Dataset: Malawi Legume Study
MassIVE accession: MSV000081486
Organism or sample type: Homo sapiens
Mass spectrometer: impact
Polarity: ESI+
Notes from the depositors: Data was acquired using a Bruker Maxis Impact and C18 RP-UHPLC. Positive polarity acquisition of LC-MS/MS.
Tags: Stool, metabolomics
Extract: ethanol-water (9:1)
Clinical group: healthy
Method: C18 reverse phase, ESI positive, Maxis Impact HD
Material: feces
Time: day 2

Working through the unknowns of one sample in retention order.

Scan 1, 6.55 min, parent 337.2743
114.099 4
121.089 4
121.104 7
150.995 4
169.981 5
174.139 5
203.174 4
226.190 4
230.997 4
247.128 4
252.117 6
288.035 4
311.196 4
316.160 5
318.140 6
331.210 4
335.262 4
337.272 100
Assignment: Best ion formula, uncertain: C21H37O3+. This scan alone may not settle the call.

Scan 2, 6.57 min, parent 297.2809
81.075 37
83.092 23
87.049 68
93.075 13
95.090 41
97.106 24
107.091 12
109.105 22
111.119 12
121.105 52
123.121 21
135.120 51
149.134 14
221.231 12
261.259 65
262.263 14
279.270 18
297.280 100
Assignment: Best ion formula, uncertain: C19H37O2+. This scan alone may not settle the call. Some main peaks are unassigned, so the spectrum may be mixed.

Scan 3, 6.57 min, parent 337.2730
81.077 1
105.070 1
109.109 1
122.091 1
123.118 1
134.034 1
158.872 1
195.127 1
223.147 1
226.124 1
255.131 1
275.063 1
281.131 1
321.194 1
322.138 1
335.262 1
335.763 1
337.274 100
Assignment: Best ion formula, uncertain: C21H37O3+. This scan alone may not settle the call.

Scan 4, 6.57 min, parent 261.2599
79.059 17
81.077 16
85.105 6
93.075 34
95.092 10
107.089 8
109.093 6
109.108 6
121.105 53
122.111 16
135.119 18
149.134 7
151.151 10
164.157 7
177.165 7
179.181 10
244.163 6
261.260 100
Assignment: The ion is C19H33+. This scan alone may not settle the call. Some main peaks are unassigned, so the spectrum may be mixed.

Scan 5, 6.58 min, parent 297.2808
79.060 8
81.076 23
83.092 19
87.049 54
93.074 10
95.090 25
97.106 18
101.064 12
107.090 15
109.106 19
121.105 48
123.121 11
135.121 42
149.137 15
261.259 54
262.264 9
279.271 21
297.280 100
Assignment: Best ion formula, uncertain: C19H37O2+. This scan alone may not settle the call. Some main peaks are unassigned, so the spectrum may be mixed.

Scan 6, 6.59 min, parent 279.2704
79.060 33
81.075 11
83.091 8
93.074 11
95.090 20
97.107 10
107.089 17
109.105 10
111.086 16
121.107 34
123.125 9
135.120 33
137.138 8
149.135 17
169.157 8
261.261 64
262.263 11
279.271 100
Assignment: Neutral losses: H2O to 261.261.

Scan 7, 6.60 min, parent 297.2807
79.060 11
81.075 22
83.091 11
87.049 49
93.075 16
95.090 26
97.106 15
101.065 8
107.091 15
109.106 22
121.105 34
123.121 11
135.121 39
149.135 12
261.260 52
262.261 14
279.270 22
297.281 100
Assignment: Best ion formula, uncertain: C19H37O2+. This scan alone may not settle the call. Some main peaks are unassigned, so the spectrum may be mixed.

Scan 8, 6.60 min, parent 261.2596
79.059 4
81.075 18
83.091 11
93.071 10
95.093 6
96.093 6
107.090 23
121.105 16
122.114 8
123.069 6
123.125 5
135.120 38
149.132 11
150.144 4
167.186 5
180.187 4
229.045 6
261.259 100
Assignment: The ion is C19H33+. This scan alone may not settle the call.

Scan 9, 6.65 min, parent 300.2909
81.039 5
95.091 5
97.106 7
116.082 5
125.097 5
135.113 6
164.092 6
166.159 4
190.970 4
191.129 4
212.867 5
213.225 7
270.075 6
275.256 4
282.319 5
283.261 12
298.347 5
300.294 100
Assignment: No confident match or formula.

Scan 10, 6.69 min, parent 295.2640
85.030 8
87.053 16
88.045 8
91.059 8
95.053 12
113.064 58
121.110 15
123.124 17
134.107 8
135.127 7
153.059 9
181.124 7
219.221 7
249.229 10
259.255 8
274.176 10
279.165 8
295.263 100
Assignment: The ion is C19H35O2+. This scan alone may not settle the call. Some main peaks are unassigned, so the spectrum may be mixed.

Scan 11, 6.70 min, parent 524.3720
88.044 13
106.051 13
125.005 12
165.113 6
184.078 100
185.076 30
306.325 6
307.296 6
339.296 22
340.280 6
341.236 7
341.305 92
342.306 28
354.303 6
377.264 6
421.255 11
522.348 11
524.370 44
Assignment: The ion is C26H55NO7P+.

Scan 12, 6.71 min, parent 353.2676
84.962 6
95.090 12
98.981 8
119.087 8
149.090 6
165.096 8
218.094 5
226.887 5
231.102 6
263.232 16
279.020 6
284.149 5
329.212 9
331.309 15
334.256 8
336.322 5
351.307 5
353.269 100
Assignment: Best ion formula, uncertain: C21H37O4+. This scan alone may not settle the call.

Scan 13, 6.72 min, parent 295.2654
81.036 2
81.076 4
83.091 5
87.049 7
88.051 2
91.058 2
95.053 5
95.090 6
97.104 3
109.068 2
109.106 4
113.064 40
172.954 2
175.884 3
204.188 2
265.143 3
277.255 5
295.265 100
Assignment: The ion is C19H35O2+. This scan alone may not settle the call.

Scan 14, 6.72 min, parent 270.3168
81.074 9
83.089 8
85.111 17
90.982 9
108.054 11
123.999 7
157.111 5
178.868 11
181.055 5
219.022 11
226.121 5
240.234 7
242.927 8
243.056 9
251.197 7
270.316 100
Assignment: Best ion formula, uncertain: C18H40N+. This scan alone may not settle the call.

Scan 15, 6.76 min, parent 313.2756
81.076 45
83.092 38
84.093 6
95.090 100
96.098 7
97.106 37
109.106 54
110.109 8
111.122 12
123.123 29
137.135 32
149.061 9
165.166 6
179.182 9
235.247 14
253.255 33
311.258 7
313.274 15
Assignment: Best ion formula, uncertain: C19H37O3+. This scan alone may not settle the call. Some main peaks are unassigned, so the spectrum may be mixed.
